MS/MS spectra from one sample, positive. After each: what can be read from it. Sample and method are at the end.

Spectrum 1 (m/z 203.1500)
Top, >70%	179.9908	203.1513 [C8H19N4O2+ (precursor)]
High, 30-70%	70.0655 [C4H8N+ (C4H11N3O2 lost)]	84.0810 [C5H10N+ (C3H9N3O2 lost)]	88.0870 [C3H10N3+ (C5H9NO2 lost)]	116.0707 [C5H10NO2+ (C3H9N3 lost)]	156.9749	198.0013
Mid, 10-30%	71.0607 [C3H7N2+ (C5H12N2O2 lost)]	123.0792 [C6H9N3+•]	129.1023 [C6H13N2O+ (C2H6N2O lost)]	130.0864 [C6H12NO2+ (C2H7N3 lost)]	158.1289 [C7H16N3O+ (CH3NO lost)]	174.9854	180.9920	184.9696
Low, <10%	72.0811 [C4H10N+ (C4H9N3O2 lost)]	115.0868 [C5H11N2O+ (C3H8N2O lost)]	126.0551	133.0970 [C5H13N2O2+ (C3H6N2 lost)]	138.0552	140.0020	140.1071	144.0659	158.0124	158.0927 [C6H12N3O2+ (C2H7N lost)]	172.1081 [C7H14N3O2+ (CH5N lost)]	186.1120
Assignment: Likely formula C8H18N4O2 ([M+H]+, ion C8H19N4O2+). Class: Carboxylic acids and derivatives. Confidence 0.93. RT 0.3 min.
Ranked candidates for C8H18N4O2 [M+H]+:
  Symmetric dimethylarginine, CN=C(NC)NCCCC(N)C(=O)O: 0.10
  none of these: 0.90

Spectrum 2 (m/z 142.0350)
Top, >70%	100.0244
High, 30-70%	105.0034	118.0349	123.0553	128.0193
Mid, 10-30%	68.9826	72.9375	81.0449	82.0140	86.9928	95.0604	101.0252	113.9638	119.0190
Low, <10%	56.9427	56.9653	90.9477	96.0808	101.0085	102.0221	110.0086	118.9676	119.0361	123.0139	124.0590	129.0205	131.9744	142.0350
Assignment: Likely magnesium adduct ion: MgC4H8NO3+. A better scan would help confirm this. Confidence 0.69. RT 0.3 min.

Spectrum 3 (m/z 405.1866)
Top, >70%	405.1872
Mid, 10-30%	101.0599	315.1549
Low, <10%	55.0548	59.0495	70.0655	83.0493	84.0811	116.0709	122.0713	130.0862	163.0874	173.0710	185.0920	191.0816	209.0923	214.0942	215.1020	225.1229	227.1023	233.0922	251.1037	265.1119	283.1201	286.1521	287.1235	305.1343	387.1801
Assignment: By mass alone: 122.0713 C6H8N3+, 116.0709 C5H10NO2+, 101.0599 C5H9O2+, 84.0811 C5H10N+, 83.0493 C5H7O+, 70.0655 C4H8N+, 59.0495 C3H7O+, 55.0548 C4H7+. Often a marker: 84.0811 (lysine or pipecolate immonium), 70.0655 (proline immonium); isomers are possible. RT 0.3 min.

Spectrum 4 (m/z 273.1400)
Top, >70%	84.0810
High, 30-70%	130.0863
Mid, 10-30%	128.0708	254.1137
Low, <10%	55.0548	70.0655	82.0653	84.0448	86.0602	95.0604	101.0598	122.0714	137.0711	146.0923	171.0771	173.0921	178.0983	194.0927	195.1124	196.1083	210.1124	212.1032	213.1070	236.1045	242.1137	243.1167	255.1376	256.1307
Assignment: By mass alone: 137.0711 C7H9N2O+, 128.0708 C6H10NO2+, 122.0714 C6H8N3+, 95.0604 C5H7N2+, 84.0810 C5H10N+, 70.0655 C4H8N+. Often a marker: 84.0810 (lysine or pipecolate immonium); isomers are possible. RT 0.3 min.

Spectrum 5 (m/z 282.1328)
Top, >70%	282.1334 [C14H20NO5+ (precursor)]
Mid, 10-30%	101.0598 [C5H9O2+ (C9H11NO3 lost)]	122.0601 [C7H8NO+ (C7H12O4 lost)]	182.0813 [C9H12NO3+ (C5H8O2 lost)]	222.1128 [C12H16NO3+ (C2H4O2 lost)]
Low, <10%	55.0548 [C4H7+]	59.0497 [C3H7O+]	70.0656 [C4H8N+]	83.0493 [C5H7O+ (C9H13NO4 lost)]	84.0810 [C5H10N+ (C9H10O5 lost)]	94.0650 [C6H8N+ (C8H12O5 lost)]	108.0806 [C7H10N+ (C7H10O5 lost)]	109.0762	110.0600 [C6H8NO+ (C8H12O4 lost)]	110.0714	130.0864 [C6H12NO2+ (C8H8O3 lost)]	136.0758 [C8H10NO+ (C6H10O4 lost)]	150.0775	152.0705	152.0819	164.0710 [C9H10NO2+ (C5H10O3 lost)]	165.1021	181.0969	183.0842	237.1241	264.0946	264.1250	265.1192
Assignment: Best ion formula, uncertain: C14H20NO5+. A better scan would help confirm this. Confidence 0.72. RT 0.3 min.

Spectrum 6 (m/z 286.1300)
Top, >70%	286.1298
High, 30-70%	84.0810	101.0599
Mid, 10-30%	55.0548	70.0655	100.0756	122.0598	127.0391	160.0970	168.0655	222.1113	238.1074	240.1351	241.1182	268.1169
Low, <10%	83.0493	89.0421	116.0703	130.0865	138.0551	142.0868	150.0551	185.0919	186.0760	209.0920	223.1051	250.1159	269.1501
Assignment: By mass alone: 142.0868 C7H12NO2+, 130.0865 C6H12NO2+, 116.0703 C5H10NO2+, 101.0599 C5H9O2+, 84.0810 C5H10N+, 83.0493 C5H7O+, 70.0655 C4H8N+, 55.0548 C4H7+. Often a marker: 84.0810 (lysine or pipecolate immonium), 70.0655 (proline immonium); isomers are possible. RT 0.3 min.

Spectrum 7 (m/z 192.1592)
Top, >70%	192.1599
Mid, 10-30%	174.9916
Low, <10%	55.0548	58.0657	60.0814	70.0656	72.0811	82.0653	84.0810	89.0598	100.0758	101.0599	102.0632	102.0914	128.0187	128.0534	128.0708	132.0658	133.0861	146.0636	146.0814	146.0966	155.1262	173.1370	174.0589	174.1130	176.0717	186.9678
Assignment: Likely formula C9H21NO3 ([M+H]+, ion C9H22NO3+). RT 0.3 min.

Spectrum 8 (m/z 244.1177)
Top, >70%	101.0598 [C5H9O2+ (C6H9NO3 lost)]	146.0925
High, 30-70%	84.0809 [C5H10N+ (C6H8O5 lost)]	100.0758 [C5H10NO+ (C6H8O4 lost)]	144.0656 [C6H10NO3+ (C5H8O2 lost)]	152.0708 [C8H10NO2+ (C3H8O3 lost)]	226.1185
Mid, 10-30%	55.0548 [C4H7+ (C7H11NO5 lost)]	70.0655 [C4H8N+ (C7H10O5 lost)]	83.0494 [C5H7O+ (C6H11NO4 lost)]	86.0603 [C4H8NO+ (C7H10O4 lost)]	87.0442 [C4H7O2+ (C7H11NO3 lost)]	98.0602 [C5H8NO+ (C6H10O4 lost)]	99.0444 [C5H7O2+ (C6H11NO3 lost)]	112.0506	114.0914 [C6H12NO+ (C5H6O4 lost)]	116.0707 [C5H10NO2+ (C6H8O3 lost)]	130.0865 [C6H12NO2+ (C5H6O3 lost)]	144.0482	182.0809 [C9H12NO3+ (C2H6O2 lost)]	196.1089	198.1126 [C10H16NO3+ (CH2O2 lost)]	225.1239
Low, <10%	110.0967 [C7H12N+ (C4H6O5 lost)]	128.0708 [C6H10NO2+ (C5H8O3 lost)]	128.0818	143.0578	180.1017 [C10H14NO2+ (CH2O2 + H2O lost)]
Assignment: Likely formula C11H17NO5 ([M+H]+, ion C11H18NO5+). Class: Carboxylic acids and derivatives. Confidence 0.81. RT 0.3 min.
Ranked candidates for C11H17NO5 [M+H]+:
  2-(cyclobutanecarbonylamino)hexanedioic acid, O=C(O)CCCC(NC(=O)C1CCC1)C(=O)O: 0.32
  2-(3-methylbut-2-enoylamino)hexanedioic acid, CC(C)=CC(=O)NC(CCCC(=O)O)C(=O)O: 0.06
  none of these: 0.62

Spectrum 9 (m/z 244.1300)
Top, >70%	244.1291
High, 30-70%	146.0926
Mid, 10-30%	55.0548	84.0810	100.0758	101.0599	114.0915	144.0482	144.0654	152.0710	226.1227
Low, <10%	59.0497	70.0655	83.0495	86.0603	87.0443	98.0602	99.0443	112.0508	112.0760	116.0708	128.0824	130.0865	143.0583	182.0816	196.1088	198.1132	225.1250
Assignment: By mass alone: 152.0710 C8H10NO2+, 144.0654 C6H10NO3+, 130.0865 C6H12NO2+, 116.0708 C5H10NO2+, 114.0915 C6H12NO+, 112.0760 C6H10NO+, 101.0599 C5H9O2+, 100.0758 C5H10NO+, 99.0443 C5H7O2+, 98.0602 C5H8NO+, 87.0443 C4H7O2+, 86.0603 C4H8NO+, 84.0810 C5H10N+, 83.0495 C5H7O+, 70.0655 C4H8N+, 59.0497 C3H7O+, 55.0548 C4H7+. Often a marker: 84.0810 (lysine or pipecolate immonium), 70.0655 (proline immonium); isomers are possible. RT 0.4 min.

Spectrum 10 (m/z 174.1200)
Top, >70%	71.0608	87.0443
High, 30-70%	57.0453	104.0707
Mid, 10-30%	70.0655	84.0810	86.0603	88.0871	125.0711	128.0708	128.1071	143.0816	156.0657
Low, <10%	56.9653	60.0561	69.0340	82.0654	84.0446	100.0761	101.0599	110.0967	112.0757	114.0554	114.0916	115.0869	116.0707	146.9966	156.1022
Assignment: Unknown. RT 0.4 min.

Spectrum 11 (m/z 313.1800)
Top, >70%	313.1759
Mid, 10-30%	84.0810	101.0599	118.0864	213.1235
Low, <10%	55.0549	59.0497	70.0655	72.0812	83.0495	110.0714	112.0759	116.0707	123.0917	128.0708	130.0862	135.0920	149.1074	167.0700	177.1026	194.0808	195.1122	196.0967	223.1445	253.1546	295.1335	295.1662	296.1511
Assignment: By mass alone: 149.1074 C9H13N2+, 135.0920 C8H11N2+, 123.0917 C7H11N2+, 118.0864 C5H12NO2+, 112.0759 C6H10NO+, 101.0599 C5H9O2+, 84.0810 C5H10N+, 83.0495 C5H7O+, 70.0655 C4H8N+, 59.0497 C3H7O+, 55.0549 C4H7+. Often a marker: 84.0810 (lysine or pipecolate immonium), 70.0655 (proline immonium); isomers are possible. RT 0.4 min.

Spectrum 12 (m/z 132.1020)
Top, >70%	86.0966 [C5H12N+ (CH2O2 lost)]
Mid, 10-30%	72.9375	113.9638
Low, <10%	69.0703	85.0480	87.0999	90.9479	132.1021 [C6H14NO2+ (precursor)]
Assignment: [M+H]+ of C6H13NO2; a weak lead is Isoleucine, CCC(C)C(N)C(=O)O or something close to it. Class: Carboxylic acids and derivatives. Confidence 0.61. RT 0.4 min.
Ranked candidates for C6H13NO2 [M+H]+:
  Isoleucine, CCC(C)C(N)C(=O)O: 0.61
  Leucine, CC(C)CC(N)C(=O)O: 0.06
  none of these: 0.33

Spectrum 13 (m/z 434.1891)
Top, >70%	434.1891 [C17H32N5O4S2+ (precursor)]
High, 30-70%	169.0974 [C8H13N2O2+]
Mid, 10-30%	72.0811 [C4H10N+]	84.0809 [C5H10N+]	127.0868 [C6H11N2O+]	201.0695	323.1575 [C12H27N4O2S2+ (C5H5NO2 lost)]
Low, <10%	68.0501 [C4H6N+]	70.0656 [C4H8N+]	75.0920 [C3H11N2+]	110.0964 [C7H12N+]	112.0394 [C5H6NO2+]	112.1119 [C7H14N+]	129.1389 [C7H17N2+]	130.0866 [C6H12NO2+]	151.0867 [C8H11N2O+]	159.0585 [C6H11N2OS+]	183.1129 [C9H15N2O2+]	215.0852	235.0571	240.1702 [C12H22N3O2+ (C5H10N2O2S2 lost)]	257.1972 [C12H25N4O2+ (C5H7NO2S2 lost)]	266.1005 [C9H20N3O2S2+ (C8H12N2O2 lost)]	272.1430 [C12H22N3O2S+ (C5H10N2O2S lost)]	306.1305 [C12H24N3O2S2+ (C5H8N2O2 lost)]	374.1685 [C15H28N5O2S2+ (C2H4O2 lost)]	392.1781 [C15H30N5O3S2+ (C2H2O lost)]	416.1788 [C17H30N5O3S2+ (H2O lost)]
Assignment: Likely formula C17H31N5O4S2 ([M+H]+, ion C17H32N5O4S2+). Class: Carboxylic acids and derivatives. Confidence 0.86. RT 0.4 min.

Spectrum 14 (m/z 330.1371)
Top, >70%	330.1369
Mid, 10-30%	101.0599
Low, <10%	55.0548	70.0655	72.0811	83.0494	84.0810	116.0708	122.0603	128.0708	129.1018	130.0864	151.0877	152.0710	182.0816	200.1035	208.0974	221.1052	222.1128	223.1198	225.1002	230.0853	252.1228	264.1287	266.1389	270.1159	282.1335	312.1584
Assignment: Tentative formulas, best first: C15H24NO5S+, score 0.73. If right, neutral C15H23NO5S, [M+H]+. Under C15H24NO5S+: main product ions: 282.1335 C14H20NO5+, 270.1159 C13H20NO3S+, 266.1389 C14H20NO4+, 252.1228 C13H18NO4+, 230.0853 C10H16NO3S+, 222.1128 C12H16NO3+, 208.0974 C11H14NO3+, 182.0816 C9H12NO3+, 152.0710 C8H10NO2+, 130.0864 C6H12NO2+, 128.0708 C6H10NO2+, 122.0603 C7H8NO+, 116.0708 C5H10NO2+, 101.0599 C5H9O2+, 84.0810 C5H10N+, 83.0494 C5H7O+, 72.0811 C4H10N+, 70.0655 C4H8N+, 55.0548 C4H7+. Precursor loses CH4S to 282.1335, C2H4O2 to 270.1159. RT 0.4 min.

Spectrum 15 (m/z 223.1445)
Top, >70%	101.0599 [C5H9O2+ (C7H10N2 lost)]	123.0918 [C7H11N2+ (C5H8O2 lost)]	223.1444 [C12H19N2O2+ (precursor)]
High, 30-70%	55.0548 [C4H7+ (C8H12N2O2 lost)]
Mid, 10-30%	83.0494 [C5H7O+ (C7H12N2O lost)]	124.0759 [C7H10NO+ (C5H9NO lost)]
Low, <10%	59.0497 [C3H7O+ (C9H12N2O lost)]	70.0655 [C4H8N+ (C8H11NO2 lost)]	84.0810 [C5H10N+ (C7H9NO2 lost)]	86.0966 [C5H12N+ (C7H7NO2 lost)]	106.0653 [C7H8N+ (C5H11NO2 lost)]	122.0599	123.0555	124.0397 [C6H6NO2+ (C6H13N lost)]	124.0951	128.1069 [C7H14NO+ (C5H5NO lost)]	138.0913 [C8H12NO+ (C4H7NO lost)]	205.0969	206.0927
Assignment: Best ion formula, uncertain: C12H19N2O2+. A better scan would help confirm this. Confidence 0.76. RT 0.4 min.

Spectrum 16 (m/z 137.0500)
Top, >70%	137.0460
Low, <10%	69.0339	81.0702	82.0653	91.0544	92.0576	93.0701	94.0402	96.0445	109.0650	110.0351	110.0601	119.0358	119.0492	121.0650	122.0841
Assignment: No confident match or formula. RT 0.4 min.

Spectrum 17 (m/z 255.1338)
Top, >70%	255.1355 [C12H19N2O4+ (precursor)]
High, 30-70%	84.0811 [C5H10N+ (C7H9NO4 lost)]	139.0504 [C6H7N2O2+ (C6H12O2 lost)]
Mid, 10-30%	55.0548 [C4H7+]	70.0656 [C4H8N+ (C8H11NO4 lost)]	96.0810 [C6H10N+ (C6H9NO4 lost)]	101.0598 [C5H9O2+ (C7H10N2O2 lost)]	111.0556 [C5H7N2O+ (C7H12O3 lost)]	126.0553 [C6H8NO2+ (C6H11NO2 lost)]	130.0867 [C6H12NO2+ (C6H7NO2 lost)]	133.0321	154.0499 [C7H8NO3+ (C5H11NO lost)]	155.0818 [C7H11N2O2+ (C5H8O2 lost)]	196.1100 [C11H16O3+•]	208.0613	237.1230 [C12H17N2O3+ (H2O lost)]
Low, <10%	100.0759 [C5H10NO+ (C7H9NO3 lost)]	110.0602 [C6H8NO+ (C6H11NO3 lost)]	118.0653 [C8H8N+ (C4H11NO4 lost)]	123.0558 [C6H7N2O+ (C6H12O3 lost)]	136.0759 [C8H10NO+ (C4H9NO3 lost)]	138.0550 [C7H8NO2+ (C5H11NO2 lost)]	140.0817	154.0866 [C8H12NO2+ (C4H7NO2 lost)]	190.0973	195.1134 [C10H15N2O2+ (C2H4O2 lost)]	209.0643	238.1203
Assignment: Best ion formula, uncertain: C12H19N2O4+. Confidence 0.55. RT 0.4 min.
Ranked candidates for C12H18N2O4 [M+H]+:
  Furosine, NC(CCCCNCC(=O)c1ccco1)C(=O)O: 0.15
  Pyridosine, Cc1cc(=O)c(O)cn1CCCCC(N)C(=O)O: 0.08
  none of these: 0.77

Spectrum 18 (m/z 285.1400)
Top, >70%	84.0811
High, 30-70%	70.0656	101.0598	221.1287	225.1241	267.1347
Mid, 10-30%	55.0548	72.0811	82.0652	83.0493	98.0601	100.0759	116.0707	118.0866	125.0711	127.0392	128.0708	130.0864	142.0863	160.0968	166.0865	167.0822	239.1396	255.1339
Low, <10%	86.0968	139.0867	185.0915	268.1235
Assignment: By mass alone: 130.0864 C6H12NO2+, 128.0708 C6H10NO2+, 125.0711 C6H9N2O+, 118.0866 C5H12NO2+, 116.0707 C5H10NO2+, 100.0759 C5H10NO+, 86.0968 C5H12N+, 84.0811 C5H10N+, 83.0493 C5H7O+, 82.0652 C5H8N+, 72.0811 C4H10N+, 70.0656 C4H8N+, 55.0548 C4H7+. Often a marker: 84.0811 (lysine or pipecolate immonium), 70.0656 (proline immonium); isomers are possible. RT 0.4 min.

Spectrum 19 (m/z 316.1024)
Top, >70%	84.0810 [C5H10N+]	151.0393 [C8H7O3+ (C5H11NO5 lost)]	179.0340 [C9H7O4+ (C4H11NO4 lost)]
High, 30-70%	70.0656 [C4H8N+]	101.0596 [C5H9O2+]	121.0285 [C7H5O2+ (C6H13NO6 lost)]	130.0867 [C6H12NO2+ (C7H6O6 lost)]	178.0496 [C9H8NO3+ (C4H10O5 lost)]	182.0454 [C8H8NO4+ (C5H10O4 lost)]	196.0604 [C9H10NO4+ (C4H8O4 lost)]
Mid, 10-30%	55.0548 [C4H7+]	60.0450 [C2H6NO+]	84.0448 [C4H6NO+]	85.0287 [C4H5O2+]	89.0423	96.0452 [C5H6NO+]	112.0762 [C6H10NO+]	116.0710 [C5H10NO2+]	122.0602 [C7H8NO+ (C6H10O7 lost)]	129.1026	134.0603 [C8H8NO+ (C5H10O7 lost)]	136.0394 [C7H6NO2+ (C6H12O6 lost)]	150.0550 [C8H8NO2+ (C5H10O6 lost)]	152.0710 [C8H10NO2+ (C5H8O6 lost)]	167.0341 [C8H7O4+ (C5H11NO4 lost)]	197.0445 [C9H9O5+ (C4H9NO3 lost)]	298.1288	299.1609
Assignment: Best ion formula, uncertain: C13H18NO8+. Confidence 0.76. RT 0.4 min.
Ranked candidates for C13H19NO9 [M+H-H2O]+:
  5-N-Acetyl-9-O-acetyl-2-deoxy-2,3-didehydro-neuraminic acid, CC(=O)NC1C(O)C=C(C(=O)O)OC1C(O)C(O)COC(C)=O: 0.12
  none of these: 0.88

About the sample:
Sample origin: Rattus norvegicus
MS platform: Q Exactive
Preparation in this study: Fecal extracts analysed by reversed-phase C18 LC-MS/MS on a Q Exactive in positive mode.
Treatment: control diet
Material: feces
Study: ONR Primary - Rat - fecal
